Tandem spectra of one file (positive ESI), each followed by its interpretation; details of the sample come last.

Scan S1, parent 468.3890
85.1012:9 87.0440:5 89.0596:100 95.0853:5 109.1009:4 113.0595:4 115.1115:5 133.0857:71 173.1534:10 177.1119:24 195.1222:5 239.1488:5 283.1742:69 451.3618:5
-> Likely formula C24H50O7 ([M+NH4]+, ion C24H54NO7+). Class: Organooxygen compounds. Confidence 0.82. RT 10.6 min.
Ranked candidates for C24H50O7 [M+NH4]+: 38% Hexaethylene glycol monododecyl ether, CCCCCCCCCCCCOCCOCCOCCOCCOCCOCCO; 5% CCCCCCCCCCC(C)OCCOCCOCCOCCOCCOCCO (in silico); 57% none of these
Fragment ions: 451.3618 C24H51O7+ (NH3 lost); 283.1742 C12H27O7+; 239.1488 C10H23O6+; 195.1222 C8H19O5+; 173.1534 C10H21O2+; 115.1115 C7H15O+; 113.0595 C6H9O2+; 109.1009 C8H13+; 95.0853 C7H11+; 87.0440 C4H7O2+; 85.1012 C6H13+

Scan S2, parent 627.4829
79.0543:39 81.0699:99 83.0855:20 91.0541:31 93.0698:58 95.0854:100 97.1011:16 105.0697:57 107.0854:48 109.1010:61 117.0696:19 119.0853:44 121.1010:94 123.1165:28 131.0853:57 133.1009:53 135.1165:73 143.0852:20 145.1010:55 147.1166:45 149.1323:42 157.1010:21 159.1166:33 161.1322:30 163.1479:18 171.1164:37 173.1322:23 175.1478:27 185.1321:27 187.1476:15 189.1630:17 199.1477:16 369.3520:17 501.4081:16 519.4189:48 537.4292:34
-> Likely formula C36H66O8 ([M+H]+, ion C36H67O8+). Confidence 0.84. RT 9.4 min.
Fragment ions: 537.4292 C36H57O3+ (H10O5 lost); 199.1477 C15H19+; 189.1630 C14H21+; 187.1476 C14H19+; 185.1321 C14H17+; 175.1478 C13H19+; 173.1322 C13H17+; 171.1164 C13H15+; 163.1479 C12H19+; 161.1322 C12H17+; 159.1166 C12H15+; 157.1010 C12H13+; 149.1323 C11H17+; 147.1166 C11H15+; 143.0852 C11H11+; 135.1165 C10H15+; 131.0853 C10H11+; 123.1165 C9H15+; 119.0853 C9H11+; 117.0696 C9H9+; 109.1010 C8H13+; 107.0854 C8H11+; 105.0697 C8H9+; 97.1011 C7H13+; 95.0854 C7H11+; 93.0698 C7H9+; 91.0541 C7H7+; 83.0855 C6H11+; 81.0699 C6H9+; 79.0543 C6H7+

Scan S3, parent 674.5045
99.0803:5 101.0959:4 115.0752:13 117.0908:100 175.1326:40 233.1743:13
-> Likely PPG (11), CC(O)COC(C)COC(C)COC(C)COC(C)COC(C)COC(C)COC(C)COC(C)COC(C)COC(C)CO (C33H68O12, [M+NH4]+). Class: Organooxygen compounds. Confidence 0.71. RT 9.5 min.
Ranked candidates for C33H68O12 [M+NH4]+: 71% PPG (11), CC(O)COC(C)COC(C)COC(C)COC(C)COC(C)COC(C)COC(C)COC(C)COC(C)COC(C)CO; 29% none of these
Fragment ions: 233.1743 C12H25O4+; 175.1326 C9H19O3+; 117.0908 C6H13O2+; 115.0752 C6H11O2+; 101.0959 C6H13O+; 99.0803 C6H11O+

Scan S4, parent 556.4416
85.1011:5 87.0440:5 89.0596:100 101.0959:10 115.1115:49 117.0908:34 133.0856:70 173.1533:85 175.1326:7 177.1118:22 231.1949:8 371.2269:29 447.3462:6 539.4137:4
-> Likely formula C28H58O9 ([M+NH4]+, ion C28H62NO9+). This scan alone may not settle the call. Confidence 0.84. RT 10.6 min.
Ranked candidates for C28H58O9 [M+NH4]+: 40% Octaethylene glycol monododecyl ether, CCCCCCCCCCCCOCCOCCOCCOCCOCCOCCOCCOCCO; 60% none of these
Fragment ions: 539.4137 C28H59O9+ (NH3 lost); 371.2269 C16H35O9+; 231.1949 C13H27O3+; 177.1118 C8H17O4+; 175.1326 C9H19O3+; 173.1533 C10H21O2+; 117.0908 C6H13O2+; 115.1115 C7H15O+; 101.0959 C6H13O+; 89.0596 C4H9O2+; 87.0440 C4H7O2+; 85.1011 C6H13+

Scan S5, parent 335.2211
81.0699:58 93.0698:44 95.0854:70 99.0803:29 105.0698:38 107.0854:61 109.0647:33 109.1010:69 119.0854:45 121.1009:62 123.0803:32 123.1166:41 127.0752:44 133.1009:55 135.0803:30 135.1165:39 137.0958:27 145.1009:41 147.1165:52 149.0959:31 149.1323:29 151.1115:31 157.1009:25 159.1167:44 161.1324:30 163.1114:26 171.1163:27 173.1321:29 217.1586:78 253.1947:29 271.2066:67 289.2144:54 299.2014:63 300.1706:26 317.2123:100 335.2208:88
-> Ion formula C20H31O4+; adduct and structure open. Confidence 1.00. RT 9.7 min.
Fragment ions: 335.2208 C20H31O4+ (precursor); 253.1947 C19H25+ (CH6O4 lost); 217.1586 C15H21O+; 173.1321 C13H17+; 171.1163 C13H15+; 163.1114 C11H15O+; 161.1324 C12H17+; 159.1167 C12H15+; 157.1009 C12H13+; 151.1115 C10H15O+; 149.1323 C11H17+; 149.0959 C10H13O+; 147.1165 C11H15+; 137.0958 C9H13O+; 135.1165 C10H15+; 135.0803 C9H11O+; 127.0752 C7H11O2+; 123.1166 C9H15+; 123.0803 C8H11O+; 119.0854 C9H11+; 109.1010 C8H13+; 109.0647 C7H9O+; 107.0854 C8H11+; 105.0698 C8H9+; 99.0803 C6H11O+; 95.0854 C7H11+; 93.0698 C7H9+; 81.0699 C6H9+

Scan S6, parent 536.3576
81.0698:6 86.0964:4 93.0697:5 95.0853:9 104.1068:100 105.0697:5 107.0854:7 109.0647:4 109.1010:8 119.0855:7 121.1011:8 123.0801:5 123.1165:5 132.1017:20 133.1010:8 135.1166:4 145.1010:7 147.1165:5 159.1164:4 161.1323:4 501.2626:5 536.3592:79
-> [M+H]+ of C30H49NO7; probably LDGCC 20:5, CCC=CCC=CCC=CCC=CCC=CCCCC(=O)OCC(O)COC(OCC[N+](C)(C)C)C(=O)[O-] or a near isomer. Confidence 0.75. RT 9.9 min.
Ranked candidates for C30H49NO7 [M+H]+: 23% LDGCC 20:5, CCC=CCC=CCC=CCC=CCC=CCCCC(=O)OCC(O)COC(OCC[N+](C)(C)C)C(=O)[O-]; 77% none of these
Fragment ions: 536.3592 C30H50NO7+ (precursor); 161.1323 C12H17+; 159.1164 C12H15+; 147.1165 C11H15+; 135.1166 C10H15+; 132.1017 C6H14NO2+; 123.1165 C9H15+; 123.0801 C8H11O+; 119.0855 C9H11+; 109.1010 C8H13+; 109.0647 C7H9O+; 107.0854 C8H11+; 105.0697 C8H9+; 104.1068 C5H14NO+; 95.0853 C7H11+; 93.0697 C7H9+; 86.0964 C5H12N+; 81.0698 C6H9+

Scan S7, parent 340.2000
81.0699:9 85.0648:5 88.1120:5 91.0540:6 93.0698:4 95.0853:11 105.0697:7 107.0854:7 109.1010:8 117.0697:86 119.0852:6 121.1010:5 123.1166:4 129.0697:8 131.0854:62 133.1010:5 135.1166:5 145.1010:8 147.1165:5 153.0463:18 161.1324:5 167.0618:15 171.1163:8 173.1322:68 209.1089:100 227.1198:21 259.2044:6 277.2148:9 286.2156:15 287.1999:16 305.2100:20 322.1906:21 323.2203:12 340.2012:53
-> Low-mass fragments fit 173.1322 C13H17+, 171.1163 C13H15+, 131.0854 C10H11+, 129.0697 C10H9+, 119.0852 C9H11+, 117.0697 C9H9+, 109.1010 C8H13+, 107.0854 C8H11+, 105.0697 C8H9+, 95.0853 C7H11+, 91.0540 C7H7+, 85.0648 C5H9O+, 81.0699 C6H9+. No formula scored well. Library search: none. RT 9.8 min.

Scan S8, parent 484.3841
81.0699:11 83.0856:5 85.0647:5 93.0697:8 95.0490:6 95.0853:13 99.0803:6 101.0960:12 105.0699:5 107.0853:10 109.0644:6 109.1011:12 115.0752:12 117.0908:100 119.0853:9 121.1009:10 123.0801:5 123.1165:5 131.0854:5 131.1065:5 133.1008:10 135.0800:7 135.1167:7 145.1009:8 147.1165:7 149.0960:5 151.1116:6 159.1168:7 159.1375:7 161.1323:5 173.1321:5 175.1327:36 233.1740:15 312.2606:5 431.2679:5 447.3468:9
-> Low-mass fragments fit 173.1321 C13H17+, 159.1375 C9H19O2+, 159.1168 C12H15+, 151.1116 C10H15O+, 147.1165 C11H15+, 135.1167 C10H15+, 135.0800 C9H11O+, 123.1165 C9H15+, 123.0801 C8H11O+, 119.0853 C9H11+, 117.0908 C6H13O2+, 115.0752 C6H11O2+, 109.1011 C8H13+, 109.0644 C7H9O+, 107.0853 C8H11+, 105.0699 C8H9+, 101.0960 C6H13O+, 99.0803 C6H11O+, 95.0853 C7H11+, 95.0490 C6H7O+, 93.0697 C7H9+, 81.0699 C6H9+. No formula scored well. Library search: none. RT 9.8 min.

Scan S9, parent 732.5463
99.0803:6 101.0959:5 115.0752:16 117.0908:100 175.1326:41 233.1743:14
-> Likely PPG (12), CC(O)COC(C)COC(C)COC(C)COC(C)COC(C)COC(C)COC(C)COC(C)COC(C)COC(C)COC(C)CO (C36H74O13, [M+NH4]+). Class: Organooxygen compounds. Confidence 0.89. RT 9.8 min.
Ranked candidates for C36H74O13 [M+NH4]+: 89% PPG (12), CC(O)COC(C)COC(C)COC(C)COC(C)COC(C)COC(C)COC(C)COC(C)COC(C)COC(C)COC(C)CO; 11% none of these
Fragment ions: 233.1743 C12H25O4+; 175.1326 C9H19O3+; 117.0908 C6H13O2+; 115.0752 C6H11O2+; 101.0959 C6H13O+; 99.0803 C6H11O+

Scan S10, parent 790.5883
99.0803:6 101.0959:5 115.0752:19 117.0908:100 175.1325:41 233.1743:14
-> Likely CC(O)COC(C)COC(C)COC(C)COC(C)COC(C)COC(C)COC(C)COC(C)COC(C)COC(C)COC(C)COC(C)CO (C39H80O14, [M+NH4]+). Class: Organooxygen compounds. Confidence 0.76. RT 10.1 min.
Ranked candidates for C39H80O14 [M+NH4]+: 76% CC(O)COC(C)COC(C)COC(C)COC(C)COC(C)COC(C)COC(C)COC(C)COC(C)COC(C)COC(C)COC(C)CO; 24% none of these
Fragment ions: 233.1743 C12H25O4+; 175.1325 C9H19O3+; 117.0908 C6H13O2+; 115.0752 C6H11O2+; 101.0959 C6H13O+; 99.0803 C6H11O+

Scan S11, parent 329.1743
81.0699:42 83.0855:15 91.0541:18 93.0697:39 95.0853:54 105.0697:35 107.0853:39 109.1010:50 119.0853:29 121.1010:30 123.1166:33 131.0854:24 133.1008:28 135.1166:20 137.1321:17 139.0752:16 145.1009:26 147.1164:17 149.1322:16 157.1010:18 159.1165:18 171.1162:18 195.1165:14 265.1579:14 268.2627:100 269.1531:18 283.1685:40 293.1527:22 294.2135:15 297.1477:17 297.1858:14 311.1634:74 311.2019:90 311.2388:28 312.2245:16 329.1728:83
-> Ion formula C20H25O4+; adduct and structure open. This scan alone may not settle the call. Confidence 0.95. RT 9.8 min.
Fragment ions: 329.1728 C20H25O4+ (precursor); 311.1634 C20H23O3+ (H2O lost); 297.1477 C19H21O3+ (CH4O lost); 293.1527 C20H21O2+ (2 H2O lost); 283.1685 C19H23O2+ (CH2O2 lost); 269.1531 C18H21O2+ (C2H4O2 lost); 265.1579 C19H21O+ (CH2O2 + H2O lost); 195.1165 C15H15+; 171.1162 C13H15+; 159.1165 C12H15+; 157.1010 C12H13+; 149.1322 C11H17+; 147.1164 C11H15+; 139.0752 C8H11O2+; 137.1321 C10H17+; 135.1166 C10H15+; 131.0854 C10H11+; 123.1166 C9H15+; 119.0853 C9H11+; 109.1010 C8H13+; 107.0853 C8H11+; 105.0697 C8H9+; 95.0853 C7H11+; 93.0697 C7H9+; 91.0541 C7H7+; 83.0855 C6H11+; 81.0699 C6H9+

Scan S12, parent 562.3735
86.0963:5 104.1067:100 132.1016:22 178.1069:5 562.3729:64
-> Tentatively LDGCC 22:6, CCC=CCC=CCC=CCC=CCC=CCC=CCCC(=O)OCC(O)COC(OCC[N+](C)(C)C)C(=O)[O-] or a related isomer (C32H51NO7, [M+H]+). Class: Glycerolipids. Confidence 0.67. RT 10.1 min.
Ranked candidates for C32H51NO7 [M+H]+: 67% LDGCC 22:6, CCC=CCC=CCC=CCC=CCC=CCC=CCCC(=O)OCC(O)COC(OCC[N+](C)(C)C)C(=O)[O-]; 3% CCC=CCC=CCC=CCC=CCC=CCC=CCCC(=O)OC(CO)COC(OCC[N+](C)(C)C)C(=O)[O-] (in silico); 30% none of these
Fragment ions: 562.3729 C32H52NO7+ (precursor); 178.1069 C7H16NO4+; 132.1016 C6H14NO2+; 104.1067 C5H14NO+; 86.0963 C5H12N+

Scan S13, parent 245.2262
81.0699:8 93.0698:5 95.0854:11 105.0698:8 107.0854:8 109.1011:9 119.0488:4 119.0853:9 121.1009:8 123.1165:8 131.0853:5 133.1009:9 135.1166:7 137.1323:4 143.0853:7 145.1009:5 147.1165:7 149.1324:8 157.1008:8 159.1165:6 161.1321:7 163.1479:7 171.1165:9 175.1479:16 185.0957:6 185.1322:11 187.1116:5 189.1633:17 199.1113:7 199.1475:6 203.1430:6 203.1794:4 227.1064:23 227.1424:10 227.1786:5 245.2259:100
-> Ion formula C18H29+; adduct and structure open. Confidence 0.96. RT 9.4 min.
Fragment ions: 245.2259 C18H29+ (precursor); 203.1794 C15H23+ (C3H6 lost); 189.1633 C14H21+ (C4H8 lost); 175.1479 C13H19+ (C5H10 lost); 163.1479 C12H19+ (C6H10 lost); 161.1321 C12H17+ (C6H12 lost); 159.1165 C12H15+ (C6H14 lost); 149.1324 C11H17+ (C7H12 lost); 147.1165 C11H15+ (C7H14 lost); 137.1323 C10H17+; 135.1166 C10H15+; 131.0853 C10H11+; 123.1165 C9H15+; 119.0853 C9H11+; 109.1011 C8H13+; 107.0854 C8H11+; 105.0698 C8H9+; 95.0854 C7H11+; 93.0698 C7H9+; 81.0699 C6H9+

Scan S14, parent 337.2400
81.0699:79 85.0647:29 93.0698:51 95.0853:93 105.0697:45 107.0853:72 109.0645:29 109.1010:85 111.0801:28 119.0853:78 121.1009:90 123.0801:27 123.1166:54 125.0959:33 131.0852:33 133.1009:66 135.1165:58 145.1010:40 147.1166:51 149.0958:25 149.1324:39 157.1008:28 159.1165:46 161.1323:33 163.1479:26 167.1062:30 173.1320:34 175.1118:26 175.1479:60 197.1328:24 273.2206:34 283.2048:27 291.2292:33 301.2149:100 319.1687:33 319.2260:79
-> Low-mass fragments fit 173.1320 C13H17+, 163.1479 C12H19+, 161.1323 C12H17+, 159.1165 C12H15+, 149.1324 C11H17+, 147.1166 C11H15+, 135.1165 C10H15+, 131.0852 C10H11+, 125.0959 C8H13O+, 123.1166 C9H15+, 123.0801 C8H11O+, 119.0853 C9H11+, 111.0801 C7H11O+, 109.1010 C8H13+, 109.0645 C7H9O+, 107.0853 C8H11+, 105.0697 C8H9+, 95.0853 C7H11+, 93.0698 C7H9+, 85.0647 C5H9O+, 81.0699 C6H9+. No formula scored well. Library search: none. RT 10.0 min.

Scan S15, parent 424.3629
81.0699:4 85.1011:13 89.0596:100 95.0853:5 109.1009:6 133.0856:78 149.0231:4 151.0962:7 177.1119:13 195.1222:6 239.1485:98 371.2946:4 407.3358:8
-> [M+NH4]+ of C22H46O6; probably Laureth-5, CCCCCCCCCCCCOCCOCCOCCOCCOCCO or a near isomer. Class: Organooxygen compounds. Confidence 0.79. RT 10.6 min.
Ranked candidates for C22H46O6 [M+NH4]+: 79% Laureth-5, CCCCCCCCCCCCOCCOCCOCCOCCOCCO; 21% none of these
Fragment ions: 407.3358 C22H47O6+ (NH3 lost); 239.1485 C10H23O6+; 195.1222 C8H19O5+; 151.0962 C6H15O4+; 109.1009 C8H13+; 95.0853 C7H11+; 85.1011 C6H13+; 81.0699 C6H9+

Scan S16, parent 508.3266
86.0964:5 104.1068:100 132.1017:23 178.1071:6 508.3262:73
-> [M+H]+ of C28H45NO7; probably CCC=CCC=CCC=CCC=CCC=CCC(=O)OCC(O)COC(OCC[N+](C)(C)C)C(=O)[O-] or a near isomer. Confidence 0.71. RT 9.5 min.
Ranked candidates for C28H45NO7 [M+H]+: 71% CCC=CCC=CCC=CCC=CCC=CCC(=O)OCC(O)COC(OCC[N+](C)(C)C)C(=O)[O-]; 29% none of these
Fragment ions: 508.3262 C28H46NO7+ (precursor); 178.1071 C7H16NO4+; 132.1017 C6H14NO2+; 104.1068 C5H14NO+; 86.0964 C5H12N+
